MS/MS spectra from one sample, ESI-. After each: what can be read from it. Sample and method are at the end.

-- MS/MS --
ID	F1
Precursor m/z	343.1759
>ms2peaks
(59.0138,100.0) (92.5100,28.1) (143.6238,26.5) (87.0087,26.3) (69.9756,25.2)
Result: Ion formula probably C17H27O7-. (p = 0.85) The spectrum may be mixed. Elutes at 2.0 min. Energy setting: 30.
Fragment ions: 59.0138: C2H3O2-; 87.0087: C3H3O3-

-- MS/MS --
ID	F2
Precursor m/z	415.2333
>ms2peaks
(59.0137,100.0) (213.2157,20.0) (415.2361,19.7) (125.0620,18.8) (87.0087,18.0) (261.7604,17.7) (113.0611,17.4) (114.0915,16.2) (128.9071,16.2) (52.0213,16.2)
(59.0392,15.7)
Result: The ion is C21H35O8-. A better scan would help confirm this. (p = 0.90) The spectrum may be mixed. Elutes at 2.0 min. Energy setting: 30.
Fragment ions: 59.0137: C2H3O2-; 87.0087: C3H3O3-; 113.0611: C6H9O2-; 415.2361: precursor

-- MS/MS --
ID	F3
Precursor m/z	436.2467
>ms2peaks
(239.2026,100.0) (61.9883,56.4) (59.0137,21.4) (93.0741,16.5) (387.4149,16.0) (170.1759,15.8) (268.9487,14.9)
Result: Ion formula probably C20H39NO7P-. (p = 0.65). Elutes at 2.0 min. Energy setting: 30.
Fragment ions: 59.0137: C2H3O2-; 239.2026: C15H27O2- (C5H12NO5P lost)

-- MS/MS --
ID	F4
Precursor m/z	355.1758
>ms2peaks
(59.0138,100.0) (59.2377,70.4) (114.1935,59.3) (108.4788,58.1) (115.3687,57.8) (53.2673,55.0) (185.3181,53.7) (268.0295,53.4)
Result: Ion formula probably C18H27O7-. A better scan would help confirm this. Some main peaks are unassigned, so the spectrum may be mixed. The spectrum may be mixed. Elutes at 2.0 min. Energy setting: 30.

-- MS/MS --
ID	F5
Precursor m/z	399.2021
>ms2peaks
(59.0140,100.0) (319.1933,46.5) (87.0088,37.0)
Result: Ion formula probably C20H31O8-. (p = 0.67) The spectrum may be mixed. Elutes at 2.0 min. Energy setting: 30.
Fragment ions: 59.0140: C2H3O2-; 87.0088: C3H3O3-

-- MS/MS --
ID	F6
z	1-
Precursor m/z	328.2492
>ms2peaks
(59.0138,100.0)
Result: Ion formula probably C18H34NO4-. A better scan would help confirm this. (p = 0.89). Elutes at 2.0 min. Energy setting: 30.
Fragment ions: 59.0138: C2H3O2-

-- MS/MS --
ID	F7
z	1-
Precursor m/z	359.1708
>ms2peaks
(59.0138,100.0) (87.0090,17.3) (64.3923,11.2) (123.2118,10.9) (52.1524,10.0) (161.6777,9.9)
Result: The ion is C17H27O8-. (p = 0.97). Elutes at 2.0 min. Energy setting: 30.
Fragment ions: 59.0138: C2H3O2-; 87.0090: C3H3O3-

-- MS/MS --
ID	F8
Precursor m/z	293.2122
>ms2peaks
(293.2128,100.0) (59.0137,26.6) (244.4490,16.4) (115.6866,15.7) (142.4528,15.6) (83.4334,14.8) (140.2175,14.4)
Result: The ion is C18H29O3-. A better scan would help confirm this. Elutes at 2.0 min. Energy setting: 30.

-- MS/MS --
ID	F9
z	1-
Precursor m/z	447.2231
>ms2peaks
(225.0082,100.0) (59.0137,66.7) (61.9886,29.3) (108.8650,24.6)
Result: Ion formula probably C21H35O10-. A better scan would help confirm this. Some main peaks are unassigned, so the spectrum may be mixed. The spectrum may be mixed. Elutes at 2.0 min. Energy setting: 30.

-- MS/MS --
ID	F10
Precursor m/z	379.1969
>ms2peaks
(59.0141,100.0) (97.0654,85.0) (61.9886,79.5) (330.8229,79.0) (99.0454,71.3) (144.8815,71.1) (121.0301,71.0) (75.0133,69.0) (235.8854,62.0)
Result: Ion formula probably C17H31O9-. Some main peaks are unassigned, so the spectrum may be mixed. The spectrum may be mixed. Elutes at 2.0 min. Energy setting: 30.

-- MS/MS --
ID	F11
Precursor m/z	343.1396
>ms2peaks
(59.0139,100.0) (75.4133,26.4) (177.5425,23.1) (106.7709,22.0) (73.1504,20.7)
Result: The ion is C16H23O8-. A better scan would help confirm this. (p = 0.95) The spectrum may be mixed. Elutes at 2.0 min. Energy setting: 30.
Fragment ions: 59.0139: C2H3O2-

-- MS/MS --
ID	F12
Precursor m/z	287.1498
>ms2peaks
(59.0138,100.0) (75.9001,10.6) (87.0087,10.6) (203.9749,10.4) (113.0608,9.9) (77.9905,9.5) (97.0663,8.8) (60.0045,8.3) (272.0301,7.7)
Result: Ion formula probably C14H23O6-. A better scan would help confirm this. (p = 0.90) The spectrum may be mixed. Elutes at 2.0 min. Energy setting: 30.
Fragment ions: 59.0138: C2H3O2-; 87.0087: C3H3O3-; 97.0663: C6H9O- (C8H14O5 lost); 113.0608: C6H9O2- (C8H14O4 lost)

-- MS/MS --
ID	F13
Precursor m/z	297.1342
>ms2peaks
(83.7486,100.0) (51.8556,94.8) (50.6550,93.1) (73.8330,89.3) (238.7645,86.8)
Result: Ion formula probably C15H21O6-. A better scan would help confirm this. The spectrum may be mixed. Elutes at 2.0 min. Energy setting: 30.

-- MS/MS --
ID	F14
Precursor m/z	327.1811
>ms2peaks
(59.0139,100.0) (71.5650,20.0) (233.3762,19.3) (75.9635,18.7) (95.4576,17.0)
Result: The ion is C17H27O6-. A better scan would help confirm this. (p = 0.96) The spectrum may be mixed. Elutes at 2.0 min. Energy setting: 30.
Fragment ions: 59.0139: C2H3O2-

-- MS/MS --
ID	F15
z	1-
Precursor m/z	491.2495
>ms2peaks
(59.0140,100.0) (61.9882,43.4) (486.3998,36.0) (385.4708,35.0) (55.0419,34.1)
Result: Ion formula probably C23H39O11-. This ion alone may not settle the call. Some main peaks are unassigned, so the spectrum may be mixed. The spectrum may be mixed. Elutes at 2.0 min. Energy setting: 30.

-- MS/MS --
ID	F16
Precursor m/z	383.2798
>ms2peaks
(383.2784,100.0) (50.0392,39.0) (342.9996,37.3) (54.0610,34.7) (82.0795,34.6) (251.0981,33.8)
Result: Ion formula probably C22H39O5-. A better scan would help confirm this. Some main peaks are unassigned, so the spectrum may be mixed. The spectrum may be mixed. Elutes at 2.0 min. Energy setting: 30.

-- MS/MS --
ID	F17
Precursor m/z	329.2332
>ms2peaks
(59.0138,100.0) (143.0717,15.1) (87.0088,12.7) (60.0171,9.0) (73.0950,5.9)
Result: Ion formula probably C18H33O5-. (p = 0.57) The spectrum may be mixed. Elutes at 2.0 min. Energy setting: 30.
Fragment ions: 59.0138: C2H3O2-; 87.0088: C3H3O3-; 143.0717: C7H11O3- (C11H22O2 lost)

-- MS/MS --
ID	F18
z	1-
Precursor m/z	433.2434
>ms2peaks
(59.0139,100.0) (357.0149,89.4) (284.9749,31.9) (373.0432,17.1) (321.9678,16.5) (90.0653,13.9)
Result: Ion formula probably C21H37O9-. A better scan would help confirm this. Some main peaks are unassigned, so the spectrum may be mixed. The spectrum may be mixed. Elutes at 2.0 min. Energy setting: 30.

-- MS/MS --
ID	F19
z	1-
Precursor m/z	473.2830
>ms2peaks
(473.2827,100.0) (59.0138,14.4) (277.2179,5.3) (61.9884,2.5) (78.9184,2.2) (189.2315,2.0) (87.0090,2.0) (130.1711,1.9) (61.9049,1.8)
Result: Candidate ion formulas, none certain: C27H41N2O3S- 0.13. Elutes at 2.0 min. Energy setting: 30.

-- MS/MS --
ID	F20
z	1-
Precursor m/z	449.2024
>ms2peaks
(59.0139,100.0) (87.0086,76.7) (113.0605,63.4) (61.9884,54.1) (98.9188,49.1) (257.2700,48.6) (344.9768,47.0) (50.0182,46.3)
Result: Ion formula probably C20H33O11-. This ion alone may not settle the call. Some main peaks are unassigned, so the spectrum may be mixed. The spectrum may be mixed. Elutes at 2.0 min. Energy setting: 30.

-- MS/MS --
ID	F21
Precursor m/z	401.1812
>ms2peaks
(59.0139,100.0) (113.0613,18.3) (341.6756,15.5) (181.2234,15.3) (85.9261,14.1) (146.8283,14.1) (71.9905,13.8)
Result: Ion formula probably C19H29O9-. (p = 0.59) The spectrum may be mixed. Elutes at 2.0 min. Energy setting: 30.
Fragment ions: 59.0139: C2H3O2-; 113.0613: C6H9O2-

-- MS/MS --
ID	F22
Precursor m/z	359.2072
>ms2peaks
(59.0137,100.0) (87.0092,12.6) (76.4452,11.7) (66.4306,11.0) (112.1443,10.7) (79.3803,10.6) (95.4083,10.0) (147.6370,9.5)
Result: The ion is C18H31O7-. (p = 0.92) The spectrum may be mixed. Elutes at 2.0 min. Energy setting: 30.
Fragment ions: 59.0137: C2H3O2-; 87.0092: C3H3O3-

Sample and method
Organism: Caenorhabditis elegans
Instrument: Thermo Orbitrap ID-X Tribrid
Method: negative mode lipidomics, C18
Material: whole worms (day 1 adults)
Medium: NGM plates with OP50, 51 mM NaCl
Time: day 1 adult
Genotype: osm-8(dr170) mutant
Run details: sample source: C.Elegans tissue
Project: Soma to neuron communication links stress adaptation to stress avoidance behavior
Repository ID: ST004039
